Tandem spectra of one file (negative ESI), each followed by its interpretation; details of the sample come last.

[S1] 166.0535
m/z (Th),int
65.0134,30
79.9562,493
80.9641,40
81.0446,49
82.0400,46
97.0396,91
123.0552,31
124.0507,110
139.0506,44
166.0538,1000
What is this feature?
No annotation. The spectrum may be mixed. Observed at 19.4 min. Energy setting: 35.

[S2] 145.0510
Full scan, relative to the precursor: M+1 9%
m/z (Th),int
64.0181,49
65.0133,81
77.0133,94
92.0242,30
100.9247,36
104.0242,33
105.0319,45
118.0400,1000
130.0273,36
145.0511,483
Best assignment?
Best ion formula, uncertain: C7H5N4-. (p = 0.81). Observed at 19.4 min. Energy setting: 35.
Peak assignments: 145.0511 C7H5N4- precursor; 118.0400 C6H4N3- (HCN lost); 77.0133 C4HN2- (C3H4N2 lost); 65.0133 C3HN2- (C4H4N2 lost); 64.0181 C4H2N- (C3H3N3 lost)

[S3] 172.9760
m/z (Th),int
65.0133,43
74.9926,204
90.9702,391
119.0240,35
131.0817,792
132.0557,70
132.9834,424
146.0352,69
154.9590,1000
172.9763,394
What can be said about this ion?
Unknown. The spectrum may be mixed. Observed at 19.3 min. Energy setting: 35.

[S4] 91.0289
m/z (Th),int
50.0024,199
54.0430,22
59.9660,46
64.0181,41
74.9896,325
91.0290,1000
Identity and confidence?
Small ions: 64.0181 C4H2N-. The spectrum may be mixed. Observed at 19.2 min. Energy setting: 35.

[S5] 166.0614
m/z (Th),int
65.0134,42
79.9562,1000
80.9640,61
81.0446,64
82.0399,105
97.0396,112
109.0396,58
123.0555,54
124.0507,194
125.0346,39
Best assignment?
Small ions: 124.0507 C5H6N3O-, 123.0555 C6H7N2O-, 109.0396 C5H5N2O-, 97.0396 C4H5N2O-, 82.0399 C3H4N3-, 81.0446 C4H5N2-. The spectrum may be mixed. Observed at 19.4 min. Energy setting: 35.

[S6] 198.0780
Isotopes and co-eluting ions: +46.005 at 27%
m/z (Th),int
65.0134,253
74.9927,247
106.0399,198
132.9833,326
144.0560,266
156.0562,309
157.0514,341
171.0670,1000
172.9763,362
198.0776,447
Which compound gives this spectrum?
Small ions: 106.0399 C5H4N3-. Observed at 19.4 min. Energy setting: 35.

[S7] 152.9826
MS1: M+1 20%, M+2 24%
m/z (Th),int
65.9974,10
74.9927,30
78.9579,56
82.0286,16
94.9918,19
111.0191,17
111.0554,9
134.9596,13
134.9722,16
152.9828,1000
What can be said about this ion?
No confident match or formula. Observed at 19.4 min. Energy setting: 35.

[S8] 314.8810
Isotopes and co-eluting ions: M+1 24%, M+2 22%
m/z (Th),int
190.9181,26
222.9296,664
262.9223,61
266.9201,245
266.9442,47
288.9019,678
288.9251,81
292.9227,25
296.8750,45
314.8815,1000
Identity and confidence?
Likely inorganic or metal-containing ion. This scan alone may not settle the call. (p = 0.78). Observed at 19.5 min. Energy setting: 35.

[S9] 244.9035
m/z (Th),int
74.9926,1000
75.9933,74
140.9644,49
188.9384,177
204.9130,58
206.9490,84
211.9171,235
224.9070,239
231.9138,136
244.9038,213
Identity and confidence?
Likely inorganic or metal-containing ion. (p = 0.80). Observed at 19.3 min. Energy setting: 35.

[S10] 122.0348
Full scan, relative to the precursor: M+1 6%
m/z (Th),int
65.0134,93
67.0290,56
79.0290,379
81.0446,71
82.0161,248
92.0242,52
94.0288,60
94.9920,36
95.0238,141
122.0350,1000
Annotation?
Neutral losses: HCN to 95.0238, CH2O to 92.0242, HNCO to 79.0290. Small ions: 95.0238 C4H3N2O-, 94.0288 C5H4NO-, 92.0242 C4H2N3-, 79.0290 C4H3N2-, 67.0290 C3H3N2-. Observed at 19.7 min. Energy setting: 35.

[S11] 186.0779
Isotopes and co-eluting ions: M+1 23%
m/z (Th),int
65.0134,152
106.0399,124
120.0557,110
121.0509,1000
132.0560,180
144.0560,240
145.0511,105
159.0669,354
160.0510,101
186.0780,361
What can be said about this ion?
Likely formula C9H9N5 ([M-H]-, ion C9H8N5-). This scan alone may not settle the call. (p = 0.88). Observed at 19.5 min. Energy setting: 35.
Peak assignments: 186.0780 C9H8N5- precursor; 159.0669 C8H7N4- (HCN lost); 145.0511 C7H5N4- (C2H3N lost); 144.0560 C8H6N3- (CH2N2 lost); 132.0560 C7H6N3- (C2H2N2 lost); 121.0509 C5H5N4- (C4H3N lost); 120.0557 C6H6N3- (C3H2N2 lost); 106.0399 C5H4N3- (C4H4N2 lost); 65.0134 C3HN2-

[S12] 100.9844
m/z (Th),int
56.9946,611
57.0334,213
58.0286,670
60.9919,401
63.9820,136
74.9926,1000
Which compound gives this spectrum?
Neutral losses: CO2 to 56.9946. The spectrum may be mixed. Observed at 19.5 min. Energy setting: 35.

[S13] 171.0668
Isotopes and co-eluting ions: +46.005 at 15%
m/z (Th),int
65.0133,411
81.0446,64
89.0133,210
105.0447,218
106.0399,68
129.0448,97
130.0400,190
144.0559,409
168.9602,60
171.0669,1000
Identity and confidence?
Best ion formula, uncertain: C9H7N4-. This spectrum alone may not be enough to confirm it. (p = 0.75). Observed at 19.3 min. Energy setting: 35.
Candidates for C9H8N4 [M-H]-, with the chance of each: 2-(2-phenylhydrazinyl)propanedinitrile, N#CC(C#N)NNc1ccccc1 (14%); CC(CC(C#N)C#N)C(C#N)C#N (in silico) (5%); 2-ethylpropane-1,1,3,3-tetracarbonitrile, CCC(C(C#N)C#N)C(C#N)C#N (4%); other (77%)
Peak assignments: 171.0669 C9H7N4- precursor; 144.0559 C8H6N3- (HCN lost); 130.0400 C7H4N3- (C2H3N lost); 129.0448 C8H5N2- (CH2N2 lost); 106.0399 C5H4N3- (C4H3N lost); 105.0447 C6H5N2- (C3H2N2 lost); 65.0133 C3HN2-

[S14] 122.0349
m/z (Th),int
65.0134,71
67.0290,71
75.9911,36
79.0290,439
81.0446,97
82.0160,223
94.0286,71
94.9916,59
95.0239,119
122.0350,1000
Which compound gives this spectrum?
Neutral losses: HCN to 95.0239, HNCO to 79.0290. Small ions: 95.0239 C4H3N2O-, 94.0286 C5H4NO-, 79.0290 C4H3N2-, 67.0290 C3H3N2-. Observed at 19.2 min. Energy setting: 35.

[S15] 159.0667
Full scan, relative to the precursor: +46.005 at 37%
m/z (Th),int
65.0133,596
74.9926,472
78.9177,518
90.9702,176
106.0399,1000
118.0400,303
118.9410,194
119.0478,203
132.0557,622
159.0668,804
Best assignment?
Neutral losses: HCN to 132.0557. Small ions: 132.0557 C7H6N3-, 118.0400 C6H4N3-, 106.0399 C5H4N3-. Observed at 19.3 min. Energy setting: 35.

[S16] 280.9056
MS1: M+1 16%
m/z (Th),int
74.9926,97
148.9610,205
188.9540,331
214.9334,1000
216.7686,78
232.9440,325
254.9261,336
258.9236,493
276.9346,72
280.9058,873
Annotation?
Likely inorganic or metal-containing ion. (p = 0.80). Observed at 19.2 min. Energy setting: 35.

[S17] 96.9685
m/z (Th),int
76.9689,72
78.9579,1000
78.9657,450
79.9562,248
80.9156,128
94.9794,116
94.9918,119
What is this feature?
Likely inorganic or metal-containing ion. (p = 0.80) The spectrum may be mixed. Observed at 19.5 min. Energy setting: 35.

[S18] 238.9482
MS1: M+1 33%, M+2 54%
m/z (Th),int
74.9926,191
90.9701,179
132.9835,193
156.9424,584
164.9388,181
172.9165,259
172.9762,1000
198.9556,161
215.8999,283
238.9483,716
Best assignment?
Likely inorganic or metal-containing ion. (p = 0.80). Observed at 19.3 min. Energy setting: 35.

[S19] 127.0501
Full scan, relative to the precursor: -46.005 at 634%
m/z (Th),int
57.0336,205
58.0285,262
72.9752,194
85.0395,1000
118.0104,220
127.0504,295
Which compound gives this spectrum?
Neutral losses: C2H2O to 85.0395. Small ions: 85.0395 C3H5N2O-, 57.0336 C3H5O-. Observed at 19.6 min. Energy setting: 35.

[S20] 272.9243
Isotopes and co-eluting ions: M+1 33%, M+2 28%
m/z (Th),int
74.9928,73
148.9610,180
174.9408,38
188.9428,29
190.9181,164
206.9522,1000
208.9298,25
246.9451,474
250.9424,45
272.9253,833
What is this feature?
Likely inorganic or metal-containing ion. (p = 0.80). Observed at 19.2 min. Energy setting: 35.

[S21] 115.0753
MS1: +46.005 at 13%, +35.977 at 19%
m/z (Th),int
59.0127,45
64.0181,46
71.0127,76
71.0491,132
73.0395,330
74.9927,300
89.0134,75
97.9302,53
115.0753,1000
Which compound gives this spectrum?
Neutral losses: C4H8 to 59.0127. Small ions: 73.0395 C2H5N2O-, 71.0127 C3H3O2-, 59.0127 C2H3O2-. Observed at 19.4 min. Energy setting: 35.

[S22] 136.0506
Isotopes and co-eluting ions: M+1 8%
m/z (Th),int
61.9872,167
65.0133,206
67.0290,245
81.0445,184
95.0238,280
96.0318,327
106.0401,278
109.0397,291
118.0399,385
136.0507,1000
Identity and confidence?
Neutral losses: H2O to 118.0399, HCN to 109.0397, CH2O to 106.0401. Small ions: 118.0399 C6H4N3-, 109.0397 C5H5N2O-, 106.0401 C5H4N3-, 95.0238 C4H3N2O-, 81.0445 C4H5N2-, 67.0290 C3H3N2-. Observed at 19.4 min. Energy setting: 35.

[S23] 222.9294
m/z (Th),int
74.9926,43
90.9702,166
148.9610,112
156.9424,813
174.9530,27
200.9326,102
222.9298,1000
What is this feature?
Likely inorganic or metal-containing ion. (p = 0.80) The spectrum may be mixed. Observed at 19.6 min. Energy setting: 35.

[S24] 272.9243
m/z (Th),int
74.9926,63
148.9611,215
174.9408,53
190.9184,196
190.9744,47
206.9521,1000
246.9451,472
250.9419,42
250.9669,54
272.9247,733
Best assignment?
Likely inorganic or metal-containing ion. (p = 0.80). Observed at 19.7 min. Energy setting: 35.

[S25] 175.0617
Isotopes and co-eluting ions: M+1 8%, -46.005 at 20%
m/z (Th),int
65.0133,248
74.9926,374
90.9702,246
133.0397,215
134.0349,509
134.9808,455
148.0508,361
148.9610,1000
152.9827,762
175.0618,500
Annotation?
Best ion formula, uncertain: C7H11O5-. Much of the strong signal is not assigned to this ion. Observed at 19.4 min. Energy setting: 35.

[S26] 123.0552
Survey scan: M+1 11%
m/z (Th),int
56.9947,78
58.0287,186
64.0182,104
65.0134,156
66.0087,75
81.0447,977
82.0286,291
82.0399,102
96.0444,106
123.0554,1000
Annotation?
Neutral losses: HCN to 96.0444, C2H2O to 81.0447. Small ions: 96.0444 C5H6NO-, 82.0399 C3H4N3-, 82.0286 C4H4NO-, 81.0447 C4H5N2-, 64.0182 C4H2N-. Observed at 19.5 min. Energy setting: 35.

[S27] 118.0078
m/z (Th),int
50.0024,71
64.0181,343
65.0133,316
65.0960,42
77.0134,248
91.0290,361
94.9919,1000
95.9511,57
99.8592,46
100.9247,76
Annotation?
No confident match or formula. The spectrum may be mixed. Observed at 19.2 min. Energy setting: 35.

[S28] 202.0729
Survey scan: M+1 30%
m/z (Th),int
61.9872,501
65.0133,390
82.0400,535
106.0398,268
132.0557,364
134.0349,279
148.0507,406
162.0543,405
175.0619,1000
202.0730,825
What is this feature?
Small ions: 132.0557 C7H6N3-, 106.0398 C5H4N3-, 82.0400 C3H4N3-. Observed at 19.4 min. Energy setting: 35.

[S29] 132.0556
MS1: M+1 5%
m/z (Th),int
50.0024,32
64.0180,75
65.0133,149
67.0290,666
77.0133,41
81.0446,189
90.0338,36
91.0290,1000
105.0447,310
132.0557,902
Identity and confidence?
Neutral losses: HCN to 105.0447. Small ions: 105.0447 C6H5N2-, 91.0290 C5H3N2-, 64.0180 C4H2N-. Observed at 19.3 min. Energy setting: 35.

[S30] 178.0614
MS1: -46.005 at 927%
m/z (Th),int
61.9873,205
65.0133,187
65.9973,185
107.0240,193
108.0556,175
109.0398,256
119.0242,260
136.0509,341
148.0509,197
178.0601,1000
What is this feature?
Best ion formula, uncertain: C8H8N3O2-. This scan alone may not settle the call. (p = 0.67). Observed at 19.4 min. Energy setting: 35.
Peak assignments: 178.0601 C8H8N3O2- precursor; 148.0509 C7H6N3O- (CH2O lost); 136.0509 C6H6N3O- (C2H2O lost); 109.0398 C5H5N2O- (C3H3NO lost); 108.0556 C5H6N3- (C3H2O2 lost); 107.0240 C5H3N2O- (C3H5NO lost); 65.9973 C3NO-; 65.0133 C3HN2-

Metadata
MS platform: Q Exactive
Preparation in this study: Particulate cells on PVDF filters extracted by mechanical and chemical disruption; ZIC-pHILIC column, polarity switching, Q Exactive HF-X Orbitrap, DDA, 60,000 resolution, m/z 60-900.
Sample metadata: time: 6 hours; method: HILIC negative mode DDA; material: marine particulate matter on filter; latitude and longitude as deposited: 48.15 N, 123.01 W; treatment: 13C7,15N-labelled homarine; dose: 90 nM; setting: Puget Sound seawater, 8 m depth, summer
Study: Homarine catabolism: Isotope-tracing metabolomics experiments for cruise RC104
Accession: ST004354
